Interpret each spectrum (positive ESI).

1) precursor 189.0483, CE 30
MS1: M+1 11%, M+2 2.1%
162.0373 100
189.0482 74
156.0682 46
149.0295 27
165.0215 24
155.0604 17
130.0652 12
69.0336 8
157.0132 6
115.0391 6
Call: C10H9N2S+; most likely C10H8N2S as [M+H]+. No structure assigned. Retention 2.5 min.
Peaks:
m/z 130.0652 C9H8N+ loss of CHNS
m/z 149.0295 C8H7NS+•
m/z 155.0604 C10H7N2+ loss of H2S
m/z 156.0682 C10H8N2+•
m/z 162.0373 C9H8NS+ loss of HCN
m/z 189.0482 C10H9N2S+ (precursor)

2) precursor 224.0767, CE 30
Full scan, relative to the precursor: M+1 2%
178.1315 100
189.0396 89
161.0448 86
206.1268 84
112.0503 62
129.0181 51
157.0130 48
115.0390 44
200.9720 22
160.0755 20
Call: The ion is C7H14NO7+. This scan alone may not settle the call. Retention 2.4 min.

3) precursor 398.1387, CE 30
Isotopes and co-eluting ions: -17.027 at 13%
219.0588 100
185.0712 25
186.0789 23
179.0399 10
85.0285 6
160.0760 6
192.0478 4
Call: C17H24N3O6S+; most likely C17H20N2O6S as [M+NH4]+. No structure assigned. Retention 2.3 min.
Peaks:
m/z 85.0285 C4H5O2+
m/z 160.0760 C10H10NO+
m/z 179.0399 C9H9NOS+•
m/z 185.0712 C11H9N2O+
m/z 186.0789 C11H10N2O+•
m/z 192.0478 C10H10NOS+
m/z 219.0588 C11H11N2OS+

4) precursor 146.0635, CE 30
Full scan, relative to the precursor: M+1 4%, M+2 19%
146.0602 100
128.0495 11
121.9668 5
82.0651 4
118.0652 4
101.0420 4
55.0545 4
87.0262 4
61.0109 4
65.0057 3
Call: Losses from the precursor: CH3NO to 101.0420. Low-mass fragments fit 82.0651 C5H8N+, 55.0545 C4H7+. Retention 2.4 min.

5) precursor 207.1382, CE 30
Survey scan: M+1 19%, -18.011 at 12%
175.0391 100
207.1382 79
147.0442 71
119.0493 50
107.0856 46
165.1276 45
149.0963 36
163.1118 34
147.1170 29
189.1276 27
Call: The ion is C13H19O2+. Retention 2.5 min.
Peaks:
m/z 107.0856 C8H11+
m/z 119.0493 C8H7O+ loss of C5H12O
m/z 147.1170 C11H15+ loss of C2H4O2
m/z 149.0963 C10H13O+ loss of C3H6O
m/z 163.1118 C11H15O+ loss of C2H4O
m/z 165.1276 C11H17O+ loss of C2H2O
m/z 189.1276 C13H17O+ loss of H2O
m/z 207.1382 C13H19O2+ (precursor)
Structure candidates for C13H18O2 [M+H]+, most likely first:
3,5,5-trimethyl-4-[(E)-3-oxobut-1-enyl]cyclohex-2-en-1-one, CC(=O)C=CC1C(C)=CC(=O)CC1(C)C, p=0.08
4-Oxo-b-ionone, CC(=O)C=CC1=C(C)C(=O)CCC1(C)C, p=0.03
something else, p=0.89

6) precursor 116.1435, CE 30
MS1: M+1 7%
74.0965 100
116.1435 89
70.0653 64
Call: C7H18N+; most likely C7H17N as [M+H]+. No structure assigned. Retention 2.5 min.
Peaks:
m/z 74.0965 C4H12N+ loss of C3H6
m/z 116.1435 C7H18N+ (precursor)
Structure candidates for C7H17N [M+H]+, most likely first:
Butylisopropylamine, CCCCNC(C)C, p=0.10
something else, p=0.90

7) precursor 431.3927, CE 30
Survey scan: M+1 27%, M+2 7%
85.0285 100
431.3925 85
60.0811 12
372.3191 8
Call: Low-mass fragments fit 85.0285 C4H5O2+, 60.0811 C3H10N+. Retention 2.5 min.

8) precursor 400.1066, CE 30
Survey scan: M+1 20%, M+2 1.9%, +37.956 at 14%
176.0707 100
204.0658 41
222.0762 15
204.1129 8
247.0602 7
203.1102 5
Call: Ion formula probably C17H22NO8S+. Retention 2.3 min.
Peaks:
m/z 176.0707 C10H10NO2+
m/z 204.0658 C11H10NO3+
m/z 222.0762 C11H12NO4+
m/z 247.0602 C13H11O5+

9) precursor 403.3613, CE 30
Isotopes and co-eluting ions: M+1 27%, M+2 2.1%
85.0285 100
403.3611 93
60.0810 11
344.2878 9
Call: Low-mass fragments fit 85.0285 C4H5O2+, 60.0810 C3H10N+. Retention 2.5 min.

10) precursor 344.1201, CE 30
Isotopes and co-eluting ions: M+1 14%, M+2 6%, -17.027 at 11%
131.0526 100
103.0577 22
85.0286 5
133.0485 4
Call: C12H26NO6S2+; most likely C12H22O6S2 as [M+NH4]+. No structure assigned. Retention 2.4 min.
Peaks:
m/z 85.0286 C4H5O2+
m/z 103.0577 C5H11S+
m/z 131.0526 C6H11OS+
Structure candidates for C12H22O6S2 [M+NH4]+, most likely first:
CSCCCCC(=O)SC1OC(CO)C(O)C(O)C1O (in silico), p=0.21
something else, p=0.79

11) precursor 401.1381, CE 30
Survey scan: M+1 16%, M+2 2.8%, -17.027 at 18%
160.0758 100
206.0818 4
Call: C17H25N2O7S+; most likely C17H21NO7S as [M+NH4]+. No structure assigned. Retention 2.5 min.
Peaks:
m/z 160.0758 C10H10NO+
m/z 206.0818 C11H12NO3+

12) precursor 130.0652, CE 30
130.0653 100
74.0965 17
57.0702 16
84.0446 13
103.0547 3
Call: Ion formula probably C9H8N+. The spectrum may be mixed. Retention 2.4 min.

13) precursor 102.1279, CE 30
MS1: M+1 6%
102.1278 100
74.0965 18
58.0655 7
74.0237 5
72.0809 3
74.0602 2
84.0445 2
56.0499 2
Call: C6H16N+; most likely C6H15N as [M+H]+. No structure assigned. Likely class: Organonitrogen compounds. Retention 2.3 min.
Peaks:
m/z 58.0655 C3H8N+ loss of C3H8
m/z 72.0809 C4H10N+ loss of C2H6
m/z 74.0965 C4H12N+ loss of C2H4
m/z 102.1278 C6H16N+ (precursor)
Structure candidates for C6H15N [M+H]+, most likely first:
Triethylamine, CCN(CC)CC, p=0.22
something else, p=0.78

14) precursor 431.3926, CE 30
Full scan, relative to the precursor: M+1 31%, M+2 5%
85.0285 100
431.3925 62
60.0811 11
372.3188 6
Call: Low-mass fragments fit 85.0285 C4H5O2+, 60.0811 C3H10N+. Retention 2.4 min.

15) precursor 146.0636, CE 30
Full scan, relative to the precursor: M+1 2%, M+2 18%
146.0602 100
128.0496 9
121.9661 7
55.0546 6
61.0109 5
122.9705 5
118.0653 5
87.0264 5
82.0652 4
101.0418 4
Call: Losses from the precursor: CH3NO to 101.0418. Low-mass fragments fit 82.0652 C5H8N+, 55.0546 C4H7+. Retention 2.3 min.

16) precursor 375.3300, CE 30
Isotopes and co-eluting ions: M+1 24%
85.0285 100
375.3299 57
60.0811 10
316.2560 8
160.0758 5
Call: Low-mass fragments fit 85.0285 C4H5O2+, 60.0811 C3H10N+. Retention 2.6 min.

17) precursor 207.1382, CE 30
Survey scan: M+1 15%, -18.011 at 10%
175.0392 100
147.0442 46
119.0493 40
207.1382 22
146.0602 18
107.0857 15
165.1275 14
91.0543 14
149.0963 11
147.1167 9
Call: The ion is C13H19O2+. May be an in-source fragment. Much of the strong signal is not assigned to this ion. Retention 2.3 min.

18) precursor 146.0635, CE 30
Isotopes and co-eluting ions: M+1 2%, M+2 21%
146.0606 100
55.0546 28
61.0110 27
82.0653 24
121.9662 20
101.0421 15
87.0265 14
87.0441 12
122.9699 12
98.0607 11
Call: Ranked ion formulas (unconfirmed): C6H12NOS+, score 0.88. Assuming C6H12NOS+: peaks explained: 101.0421 C5H9S+, 98.0607 C5H8NO+, 87.0265 C4H7S+, 82.0653 C5H8N+, 61.0110 C2H5S+, 55.0546 C4H7+. Losses from the precursor: CH3NO to 101.0421, CH4S to 98.0607. Retention 2.5 min.

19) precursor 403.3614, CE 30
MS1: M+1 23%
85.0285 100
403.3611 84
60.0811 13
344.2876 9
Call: Low-mass fragments fit 85.0285 C4H5O2+, 60.0811 C3H10N+. Retention 2.6 min.

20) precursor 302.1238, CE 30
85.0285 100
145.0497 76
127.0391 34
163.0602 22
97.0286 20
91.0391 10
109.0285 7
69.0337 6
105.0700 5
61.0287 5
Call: [M+NH4]+ of C13H16O7; probably Benzoyl-beta-D-glucoside, O=C(OC1OC(CO)C(O)C(O)C1O)c1ccccc1 or a near isomer. The spectrum may be mixed. Retention 2.5 min.
Peaks:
m/z 61.0287 C2H5O2+
m/z 69.0337 C4H5O+
m/z 85.0285 C4H5O2+
m/z 91.0391 C3H7O3+
m/z 97.0286 C5H5O2+
m/z 105.0700 C8H9+
m/z 109.0285 C6H5O2+
m/z 127.0391 C6H7O3+
m/z 145.0497 C6H9O4+
m/z 163.0602 C6H11O5+
Structure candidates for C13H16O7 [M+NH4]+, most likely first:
Benzoyl-beta-D-glucoside, O=C(OC1OC(CO)C(O)C(O)C1O)c1ccccc1, p=0.70
O=C(OC(CO)C1OC(O)C(O)C1O)c1ccccc1, p=0.03
something else, p=0.27

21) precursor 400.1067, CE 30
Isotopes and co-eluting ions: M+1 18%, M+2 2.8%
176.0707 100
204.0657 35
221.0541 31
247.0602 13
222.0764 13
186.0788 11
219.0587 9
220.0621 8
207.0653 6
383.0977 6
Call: Ion formula probably C17H22NO8S+. This ion alone may not settle the call. Retention 2.3 min.
Peaks:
m/z 176.0707 C10H10NO2+
m/z 204.0657 C11H10NO3+
m/z 207.0653 C11H11O4+
m/z 222.0764 C11H12NO4+
m/z 247.0602 C13H11O5+

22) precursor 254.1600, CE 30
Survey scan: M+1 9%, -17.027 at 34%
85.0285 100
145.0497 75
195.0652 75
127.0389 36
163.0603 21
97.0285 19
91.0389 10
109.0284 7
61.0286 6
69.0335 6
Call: C10H24NO6+; most likely C10H20O6 as [M+NH4]+. No structure assigned. Much of the strong signal is not assigned to this ion. Retention 2.5 min.

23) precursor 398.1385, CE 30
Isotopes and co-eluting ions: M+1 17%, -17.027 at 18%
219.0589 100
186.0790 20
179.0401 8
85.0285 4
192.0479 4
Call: C17H24N3O6S+; most likely C17H20N2O6S as [M+NH4]+. No structure assigned. Retention 2.4 min.
Peaks:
m/z 85.0285 C4H5O2+
m/z 186.0790 C11H10N2O+•
m/z 192.0479 C10H10NOS+
m/z 219.0589 C11H11N2OS+

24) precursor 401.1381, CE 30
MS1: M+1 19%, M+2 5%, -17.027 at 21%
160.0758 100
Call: C17H25N2O7S+; most likely C17H21NO7S as [M+NH4]+. No structure assigned. Retention 2.4 min.
Peaks:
m/z 160.0758 C10H10NO+

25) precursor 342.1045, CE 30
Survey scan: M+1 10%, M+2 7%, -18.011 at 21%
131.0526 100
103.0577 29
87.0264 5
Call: Ranked ion formulas (unconfirmed): C12H24NO6S2+, score 0.57. The first would be C12H23NO6S2 as [M+H]+. Assuming C12H24NO6S2+: main product ions: 131.0526 C6H11OS+, 103.0577 C5H11S+, 87.0264 C4H7S+. Retention 2.3 min.

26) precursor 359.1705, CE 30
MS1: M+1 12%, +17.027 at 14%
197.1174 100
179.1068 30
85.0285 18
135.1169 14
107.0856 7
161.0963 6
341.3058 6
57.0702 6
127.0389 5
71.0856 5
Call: [M+H]+ of C17H26O8; a weak lead is CC1(C)CC(OC2OC(CO)C(O)C(O)C2O)CC2(C)OC(=O)C=C12 or something close to it. Likely class: Organooxygen compounds. Retention 2.3 min.
Peaks:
m/z 57.0702 C4H9+
m/z 71.0856 C5H11+
m/z 85.0285 C4H5O2+
m/z 107.0856 C8H11+
m/z 127.0389 C6H7O3+
m/z 135.1169 C10H15+
m/z 161.0963 C11H13O+
m/z 179.1068 C11H15O2+
m/z 197.1174 C11H17O3+
Structure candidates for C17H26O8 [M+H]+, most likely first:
CC1(C)CC(OC2OC(CO)C(O)C(O)C2O)CC2(C)OC(=O)C=C12, p=0.62
something else, p=0.38

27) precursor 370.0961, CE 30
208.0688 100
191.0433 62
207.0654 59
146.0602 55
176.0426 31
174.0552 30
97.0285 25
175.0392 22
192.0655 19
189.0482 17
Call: C16H20NO7S+; most likely C16H19NO7S as [M+H]+. No structure assigned. This scan alone may not settle the call. The spectrum may be mixed. Retention 2.4 min.
Peaks:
m/z 97.0285 C5H5O2+
m/z 146.0602 C9H8NO+
m/z 174.0552 C10H8NO2+
m/z 175.0392 C10H7O3+
m/z 192.0655 C10H10NO3+
m/z 207.0654 C11H11O4+

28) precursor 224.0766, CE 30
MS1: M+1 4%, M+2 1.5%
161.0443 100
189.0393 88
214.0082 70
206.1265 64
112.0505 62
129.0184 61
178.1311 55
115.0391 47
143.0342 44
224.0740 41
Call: C7H14NO7+; most likely C7H10O7 as [M+NH4]+. No structure assigned. This scan alone may not settle the call. Retention 2.4 min.
Peaks:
m/z 115.0391 C5H7O3+
m/z 129.0184 C5H5O4+ loss of C2H9NO3
m/z 143.0342 C6H7O4+ loss of CH7NO3
m/z 161.0443 C6H9O5+ loss of CH5NO2
m/z 189.0393 C7H9O6+ loss of H2O + NH3
m/z 224.0740 C7H14NO7+ (precursor)

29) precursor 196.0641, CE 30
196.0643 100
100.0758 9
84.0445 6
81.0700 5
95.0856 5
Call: [M+H]+ of C6H13NO4S, probably MES, O=S(=O)(O)CCN1CCOCC1. The spectrum may be mixed. Retention 2.3 min.
Peaks:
m/z 81.0700 C6H9+
m/z 84.0445 C4H6NO+
m/z 100.0758 C5H10NO+ methylene-morpholinium
m/z 196.0643 C6H14NO4S+ (precursor)
Structure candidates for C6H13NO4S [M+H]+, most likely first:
MES, O=S(=O)(O)CCN1CCOCC1, p=0.75
something else, p=0.25

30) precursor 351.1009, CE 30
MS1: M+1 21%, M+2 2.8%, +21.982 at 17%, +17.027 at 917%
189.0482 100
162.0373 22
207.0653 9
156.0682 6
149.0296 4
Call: C16H19N2O5S+; most likely C16H18N2O5S as [M+H]+. No structure assigned. Retention 2.4 min.
Peaks:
m/z 162.0373 C9H8NS+
m/z 189.0482 C10H9N2S+
m/z 207.0653 C11H11O4+

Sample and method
Organism or sample type: Arabidopsis thaliana
MS platform: Thermo Q Exactive HF hybrid Orbitrap
This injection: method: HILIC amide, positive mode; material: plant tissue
Data set: Arabidopsis Nit1 knockout metabolomics
